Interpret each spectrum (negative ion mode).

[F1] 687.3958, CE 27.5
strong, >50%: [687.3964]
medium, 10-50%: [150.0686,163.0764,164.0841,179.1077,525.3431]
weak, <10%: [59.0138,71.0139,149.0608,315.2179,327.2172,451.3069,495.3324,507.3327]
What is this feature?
Losses from the precursor: C6H10O5 to 525.3431, C6H12O6 to 507.3327. Small ions: 71.0139 C3H3O2-, 59.0138 C2H3O2-.

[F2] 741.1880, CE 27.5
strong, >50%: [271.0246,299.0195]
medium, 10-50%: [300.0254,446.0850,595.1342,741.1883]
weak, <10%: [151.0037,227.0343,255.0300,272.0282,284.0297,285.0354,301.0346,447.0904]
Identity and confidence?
C32H37O20-; most likely C32H38O20 as [M-H]-. No structure assigned. Estimated probability 0.96.
Peaks:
741.1883 precursor
595.1342 C26H27O16-
Chance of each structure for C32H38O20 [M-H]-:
Calabricoside A, CC1OC(OC2C(Oc3c(-c4ccc(O)c(O)c4)oc4cc(OC5OC(CO)C(O)C(O)C5O)cc(O)c4c3=O)OCC(O)C2O)C(O)C(O)C1O (0.21)
CC1OC(Oc2c(-c3ccc(O)c(O)c3)oc3cc(OC4OC(CO)C(O)C(O)C4O)cc(O)c3c2=O)C(OC2OCC(O)C(O)C2O)C(O)C1O (0.07)
something else (0.72)

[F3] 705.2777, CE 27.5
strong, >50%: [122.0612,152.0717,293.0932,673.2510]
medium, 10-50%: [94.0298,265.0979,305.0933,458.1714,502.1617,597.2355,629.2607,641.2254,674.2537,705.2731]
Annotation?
Small ions: 122.0612 C7H8NO-, 94.0298 C5H4NO-.

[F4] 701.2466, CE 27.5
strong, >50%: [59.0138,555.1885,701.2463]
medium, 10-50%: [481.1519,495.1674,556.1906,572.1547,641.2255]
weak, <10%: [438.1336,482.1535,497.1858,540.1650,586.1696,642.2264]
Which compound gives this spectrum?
Ranked ion formulas (unconfirmed): C33H38FN4O12-, score 0.81. Top candidate: [M-H]- of C33H39FN4O12. Under C33H38FN4O12-: fragments: 586.1696 C27H28N3O12-, 572.1547 C26H26N3O12-, 59.0138 C2H3O2-. Losses from the precursor: C2H4O2 to 641.2255, C6H10O4 to 555.1885.

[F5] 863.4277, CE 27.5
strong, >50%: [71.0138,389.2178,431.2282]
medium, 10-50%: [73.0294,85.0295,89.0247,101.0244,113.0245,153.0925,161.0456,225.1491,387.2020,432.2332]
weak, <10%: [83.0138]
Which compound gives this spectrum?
Small ions: 113.0245 C5H5O3-, 101.0244 C4H5O3-, 89.0247 C3H5O3-, 85.0295 C4H5O2-, 83.0138 C4H3O2-, 73.0294 C3H5O2-, 71.0138 C3H3O2-. Often a marker: 113.0245 (hexuronic acid or hexose fragment); isomers are possible.

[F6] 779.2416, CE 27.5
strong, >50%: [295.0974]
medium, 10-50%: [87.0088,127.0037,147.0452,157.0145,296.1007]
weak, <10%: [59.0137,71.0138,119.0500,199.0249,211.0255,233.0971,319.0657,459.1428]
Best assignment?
Best ion formula, uncertain: C36H43O19-. Estimated probability 0.63.
Peaks:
295.0974 C18H15O4-
233.0971 C17H13O-
211.0255 C9H7O6-
199.0249 C8H7O6-
157.0145 C6H5O5-
147.0452 C9H7O2-
127.0037 C5H3O4-
119.0500 C8H7O-
87.0088 C3H3O3-
71.0138 C3H3O2-
59.0137 C2H3O2-

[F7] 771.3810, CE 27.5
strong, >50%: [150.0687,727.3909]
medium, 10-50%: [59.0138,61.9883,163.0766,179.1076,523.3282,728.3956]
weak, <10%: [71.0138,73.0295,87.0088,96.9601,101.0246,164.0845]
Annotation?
Best ion formula, uncertain: C38H59O16-. Estimated probability 0.73.
Peaks:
727.3909 C37H59O14- loss of CO2
523.3282 C29H47O8-
179.1076 C11H15O2-
163.0766 C10H11O2-
150.0687 C9H10O2-•
101.0246 C4H5O3-
87.0088 C3H3O3-
73.0295 C3H5O2-
71.0138 C3H3O2-
59.0138 C2H3O2-

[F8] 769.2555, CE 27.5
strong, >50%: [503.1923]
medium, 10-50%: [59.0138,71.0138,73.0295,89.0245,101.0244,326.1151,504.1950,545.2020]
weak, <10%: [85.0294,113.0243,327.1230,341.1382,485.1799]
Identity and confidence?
Best ion formula, uncertain: C35H45O19-. Estimated probability 0.90.
Peaks:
503.1923 C26H31O10-
113.0243 C5H5O3-
101.0244 C4H5O3-
89.0245 C3H5O3-
85.0294 C4H5O2-
73.0295 C3H5O2-
71.0138 C3H3O2-
59.0138 C2H3O2-

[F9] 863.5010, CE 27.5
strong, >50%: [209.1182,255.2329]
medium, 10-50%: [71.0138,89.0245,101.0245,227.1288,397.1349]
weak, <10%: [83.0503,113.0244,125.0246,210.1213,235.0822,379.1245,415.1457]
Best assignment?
Best ion formula, uncertain: C43H75O17-. Estimated probability 0.62.
Peaks:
415.1457 C15H27O13-
397.1349 C15H25O12-
379.1245 C15H23O11-
255.2329 C16H31O2-
235.0822 C9H15O7-
227.1288 C12H19O4-
209.1182 C12H17O3-
125.0246 C6H5O3-
113.0244 C5H5O3-
101.0245 C4H5O3-
89.0245 C3H5O3-
83.0503 C5H7O-
71.0138 C3H3O2-

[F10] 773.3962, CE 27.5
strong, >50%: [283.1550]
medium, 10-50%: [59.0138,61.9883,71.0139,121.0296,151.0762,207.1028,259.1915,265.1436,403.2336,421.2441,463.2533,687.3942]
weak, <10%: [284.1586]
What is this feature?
Best ion formula, uncertain: C38H61O16-. Estimated probability 0.78.
Peaks:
421.2441 C20H37O9-
403.2336 C20H35O8-
283.1550 C15H23O5-
259.1915 C14H27O4-
207.1028 C12H15O3-
151.0762 C9H11O2-
121.0296 C7H5O2-
71.0139 C3H3O2-
59.0138 C2H3O2-

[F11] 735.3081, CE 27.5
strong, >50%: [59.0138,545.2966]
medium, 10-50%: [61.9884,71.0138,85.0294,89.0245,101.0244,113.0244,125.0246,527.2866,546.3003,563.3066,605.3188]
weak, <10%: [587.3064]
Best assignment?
Best ion formula, uncertain: C33H51O18-. Estimated probability 0.63.
Peaks:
605.3188 C29H49O13-
545.2966 C27H45O11-
527.2866 C27H43O10-
125.0246 C6H5O3-
113.0244 C5H5O3-
101.0244 C4H5O3-
89.0245 C3H5O3-
85.0294 C4H5O2-
71.0138 C3H3O2-
59.0138 C2H3O2-

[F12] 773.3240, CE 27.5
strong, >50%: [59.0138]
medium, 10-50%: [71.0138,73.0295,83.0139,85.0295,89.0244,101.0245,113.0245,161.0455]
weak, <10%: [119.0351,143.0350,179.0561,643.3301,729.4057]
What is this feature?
C36H53O18-; most likely C35H52O16 as [M+HCOO]-. No structure assigned. Estimated probability 0.75.
Peaks:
179.0561 C6H11O6-
161.0455 C6H9O5-
143.0350 C6H7O4-
119.0351 C4H7O4-
113.0245 C5H5O3-
101.0245 C4H5O3-
89.0244 C3H5O3-
85.0295 C4H5O2-
83.0139 C4H3O2-
73.0295 C3H5O2-
71.0138 C3H3O2-
59.0138 C2H3O2-

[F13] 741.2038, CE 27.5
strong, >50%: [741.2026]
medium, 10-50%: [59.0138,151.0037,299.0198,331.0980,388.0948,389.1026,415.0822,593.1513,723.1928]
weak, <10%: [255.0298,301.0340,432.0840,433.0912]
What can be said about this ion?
Best ion formula, uncertain: C36H37O17-. Estimated probability 0.61.
Peaks:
741.2026 precursor
723.1928 C36H35O16- loss of H2O
593.1513 C27H29O15-
415.0822 C24H15O7-
331.0980 C21H15O4-
59.0138 C2H3O2-

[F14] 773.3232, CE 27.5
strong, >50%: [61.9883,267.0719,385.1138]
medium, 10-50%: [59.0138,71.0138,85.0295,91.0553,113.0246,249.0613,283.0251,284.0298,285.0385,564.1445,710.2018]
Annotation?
Small ions: 113.0246 C5H5O3-, 91.0553 C7H7-, 85.0295 C4H5O2-, 71.0138 C3H3O2-, 59.0138 C2H3O2-. Often a marker: 113.0246 (hexuronic acid or hexose fragment); isomers are possible.

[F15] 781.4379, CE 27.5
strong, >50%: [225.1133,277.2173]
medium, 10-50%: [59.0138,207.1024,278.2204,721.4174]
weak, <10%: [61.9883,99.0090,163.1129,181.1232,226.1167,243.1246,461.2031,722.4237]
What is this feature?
Best ion formula, uncertain: C41H65O14-. Estimated probability 0.58.
Peaks:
721.4174 C39H61O12- loss of C2H4O2
461.2031 C21H33O11-
277.2173 C18H29O2-
243.1246 C12H19O5-
225.1133 C12H17O4-
207.1024 C12H15O3-
181.1232 C11H17O2-
163.1129 C11H15O-
99.0090 C4H3O3-
59.0138 C2H3O2-

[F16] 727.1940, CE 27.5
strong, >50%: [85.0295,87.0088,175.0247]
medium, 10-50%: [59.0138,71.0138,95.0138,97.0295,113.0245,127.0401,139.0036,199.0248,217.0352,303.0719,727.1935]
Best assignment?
C28H39O22-; most likely C28H40O22 as [M-H]-. No structure assigned. Estimated probability 0.75.
Peaks:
727.1935 precursor
303.0719 C12H15O9-
217.0352 C8H9O7-
199.0248 C8H7O6-
175.0247 C6H7O6-
127.0401 C6H7O3-
113.0245 C5H5O3-
97.0295 C5H5O2-
95.0138 C5H3O2-
87.0088 C3H3O3-
85.0295 C4H5O2-
71.0138 C3H3O2-
59.0138 C2H3O2-

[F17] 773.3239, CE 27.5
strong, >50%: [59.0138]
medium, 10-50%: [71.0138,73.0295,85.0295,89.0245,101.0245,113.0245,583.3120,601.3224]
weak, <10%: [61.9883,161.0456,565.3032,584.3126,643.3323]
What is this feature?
C36H53O18-; most likely C35H52O16 as [M+HCOO]-. No structure assigned. Estimated probability 0.75.
Peaks:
583.3120 C30H47O11-
565.3032 C30H45O10-
161.0456 C6H9O5-
113.0245 C5H5O3-
101.0245 C4H5O3-
89.0245 C3H5O3-
85.0295 C4H5O2-
73.0295 C3H5O2-
71.0138 C3H3O2-
59.0138 C2H3O2-

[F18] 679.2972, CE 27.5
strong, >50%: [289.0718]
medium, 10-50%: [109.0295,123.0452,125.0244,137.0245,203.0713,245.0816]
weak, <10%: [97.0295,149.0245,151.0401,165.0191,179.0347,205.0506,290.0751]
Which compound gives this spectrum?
Small ions: 123.0452 C7H7O2-, 109.0295 C6H5O2-, 97.0295 C5H5O2-.

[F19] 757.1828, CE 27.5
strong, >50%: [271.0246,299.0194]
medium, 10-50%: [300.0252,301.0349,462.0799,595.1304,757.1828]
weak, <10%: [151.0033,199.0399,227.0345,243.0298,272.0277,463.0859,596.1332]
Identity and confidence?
Ion formula C32H37O21-; adduct and structure open.

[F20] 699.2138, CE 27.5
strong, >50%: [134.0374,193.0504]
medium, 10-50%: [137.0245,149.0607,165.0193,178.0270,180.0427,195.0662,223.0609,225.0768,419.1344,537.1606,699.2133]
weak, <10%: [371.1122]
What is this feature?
C31H39O18-; most likely C31H40O18 as [M-H]-. No structure assigned. Estimated probability 0.79.
Peaks:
699.2133 precursor
225.0768 C11H13O5-
195.0662 C10H11O4-
193.0504 C10H9O4-
180.0427 C9H8O4-•
178.0270 C9H6O4-•
165.0193 C8H5O4-
149.0607 C9H9O2-
137.0245 C7H5O3-
134.0374 C8H6O2-•

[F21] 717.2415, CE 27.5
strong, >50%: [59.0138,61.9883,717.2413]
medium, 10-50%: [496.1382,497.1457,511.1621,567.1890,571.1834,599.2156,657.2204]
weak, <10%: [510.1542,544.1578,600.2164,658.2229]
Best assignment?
Losses from the precursor: C2H4O2 to 657.2204, C6H10O4 to 571.1834. Small ions: 59.0138 C2H3O2-.

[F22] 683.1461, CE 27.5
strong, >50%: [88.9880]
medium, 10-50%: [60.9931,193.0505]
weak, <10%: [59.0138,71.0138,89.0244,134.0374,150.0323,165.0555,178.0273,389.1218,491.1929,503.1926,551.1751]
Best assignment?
Best ion formula, uncertain: C29H31O19-. Estimated probability 0.53.
Peaks:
193.0505 C10H9O4-
88.9880 C2HO4-
60.9931 CHO3-
59.0138 C2H3O2-

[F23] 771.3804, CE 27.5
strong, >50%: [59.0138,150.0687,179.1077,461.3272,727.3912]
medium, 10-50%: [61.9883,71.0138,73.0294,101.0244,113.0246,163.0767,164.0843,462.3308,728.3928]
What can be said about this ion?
Best ion formula, uncertain: C38H59O16-. Estimated probability 0.83.
Peaks:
727.3912 C37H59O14- loss of CO2
461.3272 C28H45O5-
179.1077 C11H15O2-
164.0843 C10H12O2-•
163.0767 C10H11O2-
150.0687 C9H10O2-•
113.0246 C5H5O3-
101.0244 C4H5O3-
73.0294 C3H5O2-
71.0138 C3H3O2-
59.0138 C2H3O2-

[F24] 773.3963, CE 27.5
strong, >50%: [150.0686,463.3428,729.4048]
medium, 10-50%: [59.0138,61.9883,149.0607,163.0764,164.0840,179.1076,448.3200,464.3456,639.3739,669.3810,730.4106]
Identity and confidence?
Small ions: 59.0138 C2H3O2-.

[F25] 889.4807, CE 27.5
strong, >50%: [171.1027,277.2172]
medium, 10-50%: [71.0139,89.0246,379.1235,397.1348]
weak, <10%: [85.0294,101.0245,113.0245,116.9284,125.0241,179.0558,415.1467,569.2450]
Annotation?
Best ion formula, uncertain: C44H73O18-. Estimated probability 0.64.
Peaks:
569.2450 C24H41O15-
415.1467 C15H27O13-
397.1348 C15H25O12-
277.2172 C18H29O2-
179.0558 C6H11O6-
171.1027 C9H15O3-
125.0241 C6H5O3-
113.0245 C5H5O3-
101.0245 C4H5O3-
89.0246 C3H5O3-
85.0294 C4H5O2-
71.0139 C3H3O2-

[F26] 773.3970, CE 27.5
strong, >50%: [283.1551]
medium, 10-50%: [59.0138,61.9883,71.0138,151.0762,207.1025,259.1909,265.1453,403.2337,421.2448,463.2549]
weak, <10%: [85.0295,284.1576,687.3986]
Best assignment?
Best ion formula, uncertain: C38H61O16-. Estimated probability 0.78.
Peaks:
687.3986 C35H59O13- loss of C3H2O3
463.2549 C22H39O10-
421.2448 C20H37O9-
403.2337 C20H35O8-
283.1551 C15H23O5-
265.1453 C15H21O4-
207.1025 C12H15O3-
151.0762 C9H11O2-
85.0295 C4H5O2-
71.0138 C3H3O2-
59.0138 C2H3O2-

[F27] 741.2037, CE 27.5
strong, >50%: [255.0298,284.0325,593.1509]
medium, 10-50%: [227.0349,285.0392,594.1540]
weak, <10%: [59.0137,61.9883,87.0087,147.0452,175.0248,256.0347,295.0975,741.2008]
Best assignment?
C36H37O17-; most likely C36H38O17 as [M-H]-. No structure assigned. Estimated probability 0.88.
Peaks:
741.2008 precursor
593.1509 C27H29O15-
295.0975 C18H15O4-
284.0325 C15H8O6-•
227.0349 C13H7O4-
175.0248 C6H7O6-
59.0137 C2H3O2-
Chance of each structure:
COc1cc(COC2C(OCC3OC(Oc4c(-c5ccc(O)cc5)oc5cc(O)cc(O)c5c4=O)C(O)C(O)C3O)OC(C)C(O)C2O)cc(OC)c1O as [M-H-H2O]- (0.07)
O=c1c(OC2OC(COCC=Cc3ccc(O)cc3)C(O)C(OC3OC(CO)C(O)C(O)C3O)C2O)c(-c2ccc(O)cc2)oc2cc(O)cc(O)c12 as [M-H]- (in silico) (0.03)
something else (0.90)

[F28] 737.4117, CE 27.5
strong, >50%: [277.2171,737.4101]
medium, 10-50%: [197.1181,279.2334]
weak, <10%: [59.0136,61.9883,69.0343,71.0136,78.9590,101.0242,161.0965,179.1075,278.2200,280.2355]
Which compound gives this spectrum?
Best ion formula, uncertain: C39H61O13-. Estimated probability 0.81.
Peaks:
737.4101 precursor
279.2334 C18H31O2-
277.2171 C18H29O2-
197.1181 C11H17O3-
179.1075 C11H15O2-
101.0242 C4H5O3-
71.0136 C3H3O2-
69.0343 C4H5O-
59.0136 C2H3O2-

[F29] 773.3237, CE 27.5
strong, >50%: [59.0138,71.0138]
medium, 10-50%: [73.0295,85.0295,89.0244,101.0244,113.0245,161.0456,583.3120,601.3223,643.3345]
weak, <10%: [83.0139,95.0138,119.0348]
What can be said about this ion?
C36H53O18-; most likely C35H52O16 as [M+HCOO]-. No structure assigned. Likely class: Steroids and steroid derivatives. Estimated probability 0.75.
Peaks:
643.3345 C32H51O13-
583.3120 C30H47O11-
161.0456 C6H9O5-
119.0348 C4H7O4-
113.0245 C5H5O3-
101.0244 C4H5O3-
95.0138 C5H3O2-
89.0244 C3H5O3-
85.0295 C4H5O2-
83.0139 C4H3O2-
73.0295 C3H5O2-
71.0138 C3H3O2-
59.0138 C2H3O2-

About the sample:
Species named by the depositors: Euonymus alatus
Acquired on: Q Exactive
Dataset: Reference metabolome of Euonymus alatus, several tissues, redundant spectra removed
